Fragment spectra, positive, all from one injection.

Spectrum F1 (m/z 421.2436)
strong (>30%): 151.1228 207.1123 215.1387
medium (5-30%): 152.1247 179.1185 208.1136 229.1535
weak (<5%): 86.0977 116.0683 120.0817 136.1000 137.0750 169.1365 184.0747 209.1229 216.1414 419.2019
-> Ion C21H33N4O5+, likely [M+H]+ of C21H32N4O5; structure open. RT = 3.0 min.
Assigned peaks: 151.1228 = C9H15N2+; 179.1185 = C10H15N2O+; 207.1123 = C11H15N2O2+; 215.1387 = C10H19N2O3+; 229.1535 = C11H21N2O3+ (loss of C10H12N2O2)

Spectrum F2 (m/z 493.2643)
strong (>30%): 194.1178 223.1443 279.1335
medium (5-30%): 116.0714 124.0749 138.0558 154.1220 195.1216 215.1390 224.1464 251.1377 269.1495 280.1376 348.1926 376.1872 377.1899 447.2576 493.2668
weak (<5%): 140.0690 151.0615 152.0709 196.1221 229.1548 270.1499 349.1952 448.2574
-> Ion C24H37N4O7+, likely [M+H]+ of C24H36N4O7; structure open. RT = 3.1 min.
Assigned peaks: 116.0714 = C5H10NO2+; 124.0749 = C7H10NO+; 138.0558 = C7H8NO2+; 154.1220 = C9H16NO+; 194.1178 = C11H16NO2+; 215.1390 = C10H19N2O3+; 223.1443 = C12H19N2O2+; 269.1495 = C13H21N2O4+; 279.1335 = C14H19N2O4+; 376.1872 = C19H26N3O5+ (loss of C5H11NO2); 447.2576 = C23H35N4O5+ (loss of CH2O2); 493.2668 = C24H37N4O7+ precursor

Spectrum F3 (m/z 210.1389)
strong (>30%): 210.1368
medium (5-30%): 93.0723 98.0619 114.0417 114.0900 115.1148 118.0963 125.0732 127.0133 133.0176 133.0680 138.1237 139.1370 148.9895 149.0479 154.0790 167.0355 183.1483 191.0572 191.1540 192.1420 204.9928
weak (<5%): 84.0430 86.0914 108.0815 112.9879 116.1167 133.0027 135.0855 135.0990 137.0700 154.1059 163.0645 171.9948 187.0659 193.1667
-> Small ions: 118.0963 C4H12N3O+, 116.1167 C5H14N3+. RT = 3.1 min

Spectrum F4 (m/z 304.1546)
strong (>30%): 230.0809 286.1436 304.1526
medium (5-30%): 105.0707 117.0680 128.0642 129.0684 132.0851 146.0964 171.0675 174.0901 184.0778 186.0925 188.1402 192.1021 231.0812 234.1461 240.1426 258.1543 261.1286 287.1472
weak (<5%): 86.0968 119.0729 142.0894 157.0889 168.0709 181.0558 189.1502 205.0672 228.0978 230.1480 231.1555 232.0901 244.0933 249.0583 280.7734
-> Ion C17H22NO4+, likely [M+H]+ of C17H21NO4; structure open. RT = 3.1 min.
Assigned peaks: 105.0707 = C8H9+ (loss of C9H13NO4); 129.0684 = C10H9+ (loss of C7H13NO4); 146.0964 = C10H12N+ (loss of C7H10O4); 174.0901 = C11H12NO+ (loss of C6H10O3); 186.0925 = C12H12NO+ (loss of C5H10O3); 192.1021 = C11H14NO2+ (loss of C6H8O2); 230.0809 = C13H12NO3+ (loss of C4H10O); 286.1436 = C17H20NO3+ (loss of H2O); 304.1526 = C17H22NO4+ precursor

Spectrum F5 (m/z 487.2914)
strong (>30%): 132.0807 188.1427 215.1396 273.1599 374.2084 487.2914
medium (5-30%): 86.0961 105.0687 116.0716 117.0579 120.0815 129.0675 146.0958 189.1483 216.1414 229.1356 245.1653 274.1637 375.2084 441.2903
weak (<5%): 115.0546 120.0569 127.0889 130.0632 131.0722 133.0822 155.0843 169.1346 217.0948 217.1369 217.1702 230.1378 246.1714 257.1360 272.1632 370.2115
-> Ion C26H39N4O5+, likely [M+H]+ of C26H38N4O5; structure open. RT = 3.0 min.
Assigned peaks: 86.0961 = C5H12N+; 105.0687 = C8H9+; 116.0716 = C5H10NO2+; 120.0815 = C8H10N+; 129.0675 = C5H9N2O2+; 132.0807 = C9H10N+; 146.0958 = C10H12N+; 188.1427 = C13H18N+; 215.1396 = C10H19N2O3+; 229.1356 = C14H17N2O+; 245.1653 = C15H21N2O+; 273.1599 = C16H21N2O2+; 370.2115 = C21H28N3O3+ (loss of C5H11NO2); 375.2084 = C24H27N2O2+ (loss of C2H12N2O3); 441.2903 = C25H37N4O3+ (loss of CH2O2); 487.2914 = C26H39N4O5+ precursor

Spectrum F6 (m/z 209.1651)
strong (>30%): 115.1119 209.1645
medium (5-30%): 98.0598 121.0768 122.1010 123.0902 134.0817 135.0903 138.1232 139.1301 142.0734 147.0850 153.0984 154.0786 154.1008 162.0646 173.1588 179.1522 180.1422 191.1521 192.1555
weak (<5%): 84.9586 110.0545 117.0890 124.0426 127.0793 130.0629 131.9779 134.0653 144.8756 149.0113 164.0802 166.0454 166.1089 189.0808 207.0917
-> Tentative composition C12H21N2O+. RT = 3.1 min

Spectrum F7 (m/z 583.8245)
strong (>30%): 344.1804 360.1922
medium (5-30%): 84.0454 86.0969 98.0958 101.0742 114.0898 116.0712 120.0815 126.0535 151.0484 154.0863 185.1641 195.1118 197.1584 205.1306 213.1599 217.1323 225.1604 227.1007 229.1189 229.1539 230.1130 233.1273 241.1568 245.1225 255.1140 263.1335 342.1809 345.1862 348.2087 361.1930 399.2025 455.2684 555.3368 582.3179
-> Small ions: 120.0815 C8H10N+, 116.0712 C5H10NO2+, 98.0958 C6H12N+, 86.0969 C5H12N+, 84.0454 C4H6NO+. RT = 3.0 min

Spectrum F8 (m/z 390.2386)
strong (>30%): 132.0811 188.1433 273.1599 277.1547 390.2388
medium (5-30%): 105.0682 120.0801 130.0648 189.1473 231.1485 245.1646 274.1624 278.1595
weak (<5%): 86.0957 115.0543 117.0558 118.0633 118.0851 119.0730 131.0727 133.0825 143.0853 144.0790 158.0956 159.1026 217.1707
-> Tentative composition C21H32N3O4+. RT = 3.1 min.
Assigned peaks: 86.0957 = C5H12N+; 105.0682 = C8H9+; 120.0801 = C8H10N+; 130.0648 = C9H8N+; 132.0811 = C9H10N+; 188.1433 = C13H18N+; 231.1485 = C14H19N2O+ (loss of C7H13NO3); 245.1646 = C15H21N2O+ (loss of C6H11NO3); 273.1599 = C16H21N2O2+ (loss of C5H11NO2); 277.1547 = C15H21N2O3+ (loss of C6H11NO); 390.2388 = C21H32N3O4+ precursor

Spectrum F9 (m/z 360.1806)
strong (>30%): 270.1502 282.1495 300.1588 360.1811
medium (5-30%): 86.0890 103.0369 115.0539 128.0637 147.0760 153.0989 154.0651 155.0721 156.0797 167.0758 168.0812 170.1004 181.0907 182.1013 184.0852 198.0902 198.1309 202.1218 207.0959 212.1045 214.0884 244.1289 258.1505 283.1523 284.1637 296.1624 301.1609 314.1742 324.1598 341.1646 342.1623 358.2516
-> Ion C20H26NO5+, likely [M+H]+ of C20H25NO5; structure open. RT = 3.2 min.
Assigned peaks: 115.0539 = C9H7+; 154.0651 = C11H8N+; 156.0797 = C11H10N+; 168.0812 = C12H10N+ (loss of C8H16O5); 182.1013 = C6H16NO5+ (loss of C14H10); 198.0902 = C13H12NO+ (loss of C7H14O4); 202.1218 = C13H16NO+ (loss of C7H10O4); 214.0884 = C13H12NO2+ (loss of C7H14O3); 258.1505 = C16H20NO2+ (loss of C4H6O3); 270.1502 = C17H20NO2+ (loss of C3H6O3); 282.1495 = C18H20NO2+ (loss of C2H6O3); 284.1637 = C18H22NO2+ (loss of C2H4O3); 300.1588 = C18H22NO3+ (loss of C2H4O2); 314.1742 = C19H24NO3+ (loss of CH2O2); 324.1598 = C20H22NO3+ (loss of 2 H2O); 360.1811 = C20H26NO5+ precursor

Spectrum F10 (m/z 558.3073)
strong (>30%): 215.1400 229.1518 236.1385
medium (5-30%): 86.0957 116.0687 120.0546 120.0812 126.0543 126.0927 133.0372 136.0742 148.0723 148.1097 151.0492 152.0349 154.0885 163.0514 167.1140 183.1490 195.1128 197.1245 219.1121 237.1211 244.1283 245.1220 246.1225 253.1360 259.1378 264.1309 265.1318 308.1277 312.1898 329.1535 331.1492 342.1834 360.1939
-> Small ions: 126.0927 C7H12NO+, 120.0812 C8H10N+, 86.0957 C5H12N+. RT = 3.0 min

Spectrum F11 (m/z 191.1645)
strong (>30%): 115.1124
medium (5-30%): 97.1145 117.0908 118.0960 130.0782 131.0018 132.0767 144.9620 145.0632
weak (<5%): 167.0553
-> Tentative composition C10H23O3+. RT = 3.1 min.
Assigned peaks: 115.1124 = C7H15O+ (loss of C3H8O2); 117.0908 = C6H13O2+ (loss of C4H10O)
Chance of each structure for C10H22O3 [M+H]+: 1-(1-butoxypropan-2-yloxy)propan-2-ol, CCCCOCC(C)OCC(C)O, p=0.11; something else, p=0.89

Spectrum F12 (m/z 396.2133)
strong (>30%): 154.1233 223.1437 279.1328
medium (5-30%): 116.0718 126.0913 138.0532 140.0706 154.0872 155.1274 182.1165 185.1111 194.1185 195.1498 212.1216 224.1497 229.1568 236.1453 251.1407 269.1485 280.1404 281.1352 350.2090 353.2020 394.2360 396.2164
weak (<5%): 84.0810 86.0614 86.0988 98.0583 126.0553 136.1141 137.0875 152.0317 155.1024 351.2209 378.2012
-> Ion C19H30N3O6+, likely [M+H]+ of C19H29N3O6; structure open. Class: Carboxylic acids and derivatives. RT = 3.0 min.
Assigned peaks: 84.0810 = C5H10N+; 116.0718 = C5H10NO2+; 126.0913 = C7H12NO+; 140.0706 = C7H10NO2+; 154.0872 = C8H12NO2+; 154.1233 = C9H16NO+; 182.1165 = C10H16NO2+; 194.1185 = C11H16NO2+; 195.1498 = C11H19N2O+; 223.1437 = C12H19N2O2+ (loss of C7H11NO4); 236.1453 = C17H18N+ (loss of C2H12N2O6); 269.1485 = C13H21N2O4+ (loss of C6H9NO2); 279.1328 = C14H19N2O4+ (loss of C5H11NO2); 350.2090 = C18H28N3O4+ (loss of CH2O2); 396.2164 = C19H30N3O6+ precursor

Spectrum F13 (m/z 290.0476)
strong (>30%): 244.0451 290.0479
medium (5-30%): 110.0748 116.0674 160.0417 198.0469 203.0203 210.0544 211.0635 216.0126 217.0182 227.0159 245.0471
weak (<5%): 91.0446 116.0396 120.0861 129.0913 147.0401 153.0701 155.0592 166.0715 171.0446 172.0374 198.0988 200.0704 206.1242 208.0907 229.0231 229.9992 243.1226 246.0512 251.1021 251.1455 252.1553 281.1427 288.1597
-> Ion C14H12NO4S+, likely [M+H]+ of C14H11NO4S; structure open. This scan alone may not settle the call. RT = 3.2 min.
Assigned peaks: 153.0701 = C12H9+ (loss of C2H3NO4S); 171.0446 = C11H7O2+ (loss of C3H5NO2S); 200.0704 = C12H10NO2+ (loss of C2H2O2S); 210.0544 = C13H8NO2+ (loss of CH4O2S); 216.0126 = C11H6NO2S+ (loss of C3H6O2); 227.0159 = C13H7O2S+ (loss of CH5NO2); 244.0451 = C13H10NO2S+ (loss of CH2O2); 290.0479 = C14H12NO4S+ precursor

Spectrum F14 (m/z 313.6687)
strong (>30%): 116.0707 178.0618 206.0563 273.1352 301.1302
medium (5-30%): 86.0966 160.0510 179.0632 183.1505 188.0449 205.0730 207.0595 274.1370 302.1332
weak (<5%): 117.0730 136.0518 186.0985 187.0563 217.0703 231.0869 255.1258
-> Small ions: 86.0966 C5H12N+. RT = 3.1 min

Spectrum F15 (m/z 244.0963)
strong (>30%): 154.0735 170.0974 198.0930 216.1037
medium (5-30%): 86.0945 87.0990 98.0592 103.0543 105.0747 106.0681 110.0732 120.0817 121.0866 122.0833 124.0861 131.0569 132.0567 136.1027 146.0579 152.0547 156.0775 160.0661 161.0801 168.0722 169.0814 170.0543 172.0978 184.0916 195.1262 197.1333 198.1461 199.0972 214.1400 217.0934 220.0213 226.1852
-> Tentative composition C14H14NO3+. RT = 3.1 min.
Assigned peaks: 98.0592 = C5H8NO+ (loss of C9H6O2); 103.0543 = C8H7+ (loss of C6H7NO3); 120.0817 = C8H10N+ (loss of C6H4O3); 170.0974 = C12H12N+ (loss of C2H2O3); 198.0930 = C13H12NO+ (loss of CH2O2); 216.1037 = C13H14NO2+ (loss of CO)

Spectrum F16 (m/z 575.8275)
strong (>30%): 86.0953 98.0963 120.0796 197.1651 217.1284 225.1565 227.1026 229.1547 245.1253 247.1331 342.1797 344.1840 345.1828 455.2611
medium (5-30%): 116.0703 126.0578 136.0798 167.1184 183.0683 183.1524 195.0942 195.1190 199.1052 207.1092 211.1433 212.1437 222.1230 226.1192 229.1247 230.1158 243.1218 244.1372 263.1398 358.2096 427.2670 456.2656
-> Small ions: 116.0703 C5H10NO2+, 98.0963 C6H12N+, 86.0953 C5H12N+. RT = 3.1 min

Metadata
Species named by the depositors: Escherichia coli
Instrument: maXis 4G
Study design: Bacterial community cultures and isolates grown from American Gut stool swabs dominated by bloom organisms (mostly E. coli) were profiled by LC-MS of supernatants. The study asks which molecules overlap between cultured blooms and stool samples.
Material: culture supernatant
Extract: solid-phase extraction, methanol eluate
Medium: tryptic soy broth
Title: AMG Bloom Attack
Accession: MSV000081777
